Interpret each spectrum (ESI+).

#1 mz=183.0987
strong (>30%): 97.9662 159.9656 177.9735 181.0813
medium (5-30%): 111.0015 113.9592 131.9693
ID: Likely inorganic or metal-containing ion. Retention time: 90 s.

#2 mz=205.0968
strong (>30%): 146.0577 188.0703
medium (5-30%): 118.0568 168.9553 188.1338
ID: Tentatively Tryptophan, NC(Cc1c[nH]c2ccccc12)C(=O)O or a related isomer (C11H12N2O2, [M+H]+). Retention time: 85 s.
Fragment ions: 188.0703 C11H10NO2+
Chance of each structure for C11H12N2O2 [M+H]+: Tryptophan, NC(Cc1c[nH]c2ccccc12)C(=O)O (0.48); something else (0.52)

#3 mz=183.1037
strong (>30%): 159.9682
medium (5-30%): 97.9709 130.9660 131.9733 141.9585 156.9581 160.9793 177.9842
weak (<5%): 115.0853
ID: Likely inorganic or metal-containing ion. Retention time: 79 s.

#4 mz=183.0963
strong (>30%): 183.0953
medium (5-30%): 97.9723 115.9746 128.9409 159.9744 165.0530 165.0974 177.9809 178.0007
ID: Likely inorganic or metal-containing ion. This scan alone may not settle the call. Retention time: 110 s.

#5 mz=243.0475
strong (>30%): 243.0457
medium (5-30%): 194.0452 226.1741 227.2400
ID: The ion is C8H12NaO7+. Another ion of the same compound would help confirm this. Retention time: 87 s.

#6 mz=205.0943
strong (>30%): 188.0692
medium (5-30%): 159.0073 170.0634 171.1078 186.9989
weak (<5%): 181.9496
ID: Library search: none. Formula candidates: C9H12F3N2+ 0.29. Losses from the precursor: H2S to 171.1078. Retention time: 74 s.

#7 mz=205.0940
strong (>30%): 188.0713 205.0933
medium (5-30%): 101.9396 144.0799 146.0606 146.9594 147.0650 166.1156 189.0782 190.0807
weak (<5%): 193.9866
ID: Best ion formula, uncertain: C9H14N2NaO2+. Another ion of the same compound would help confirm this. Retention time: 104 s.

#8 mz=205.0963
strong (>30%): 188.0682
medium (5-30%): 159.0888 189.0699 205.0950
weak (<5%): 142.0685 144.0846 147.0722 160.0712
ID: The ion is C11H13N2O2+. This scan alone may not settle the call. Retention time: 105 s.

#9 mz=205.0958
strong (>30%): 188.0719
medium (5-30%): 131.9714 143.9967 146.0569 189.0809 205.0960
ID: Ion C11H13N2O2+, likely [M+H]+ of C11H12N2O2; structure open. Retention time: 93 s.
Fragment ions: 188.0719 C11H10NO2+; 205.0960 C11H13N2O2+ (precursor)
Chance of each structure for C11H12N2O2 [M+H]+: Tryptophan, NC(Cc1c[nH]c2ccccc12)C(=O)O (0.36); something else (0.64)

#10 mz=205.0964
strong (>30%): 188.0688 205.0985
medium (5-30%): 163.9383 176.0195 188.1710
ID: The ion is C11H13N2O2+. This scan alone may not settle the call. Retention time: 70 s.

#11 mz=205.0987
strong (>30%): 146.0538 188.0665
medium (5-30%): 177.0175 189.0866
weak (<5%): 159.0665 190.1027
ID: The ion is C11H13N2O2+. This scan alone may not settle the call. Some main peaks are unassigned, so the spectrum may be mixed. Retention time: 95 s.

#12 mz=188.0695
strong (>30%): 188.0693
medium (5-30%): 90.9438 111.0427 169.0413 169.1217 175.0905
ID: Best ion formula, uncertain: C9H11NNaO2+. This scan alone may not settle the call. Retention time: 104 s.

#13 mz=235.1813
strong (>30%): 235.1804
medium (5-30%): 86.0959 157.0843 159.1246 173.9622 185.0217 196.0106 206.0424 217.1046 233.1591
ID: Best ion formula, uncertain: C14H23N2O+. This scan alone may not settle the call. Retention time: 126 s.

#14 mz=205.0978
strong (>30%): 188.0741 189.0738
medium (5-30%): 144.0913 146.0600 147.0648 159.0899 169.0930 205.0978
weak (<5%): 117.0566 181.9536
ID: The ion is C11H13N2O2+. This scan alone may not settle the call. Retention time: 106 s.

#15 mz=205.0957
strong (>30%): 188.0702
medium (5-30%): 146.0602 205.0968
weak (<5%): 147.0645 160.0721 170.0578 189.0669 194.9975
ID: [M+H]+ of C11H12N2O2, probably Tryptophan, NC(Cc1c[nH]c2ccccc12)C(=O)O. Retention time: 110 s.
Fragment ions: 146.0602 C9H8NO+; 188.0702 C11H10NO2+; 189.0669 C10H9N2O2+; 205.0968 C11H13N2O2+ (precursor)
Chance of each structure for C11H12N2O2 [M+H]+: Tryptophan, NC(Cc1c[nH]c2ccccc12)C(=O)O (0.81); something else (0.19)

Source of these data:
Organism: Homo sapiens
Acquired on: maXis
Preparation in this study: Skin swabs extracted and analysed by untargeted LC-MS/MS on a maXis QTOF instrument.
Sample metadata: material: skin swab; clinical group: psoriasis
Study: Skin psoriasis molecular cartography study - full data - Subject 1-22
Tags: Skin, Psoriasis
Repository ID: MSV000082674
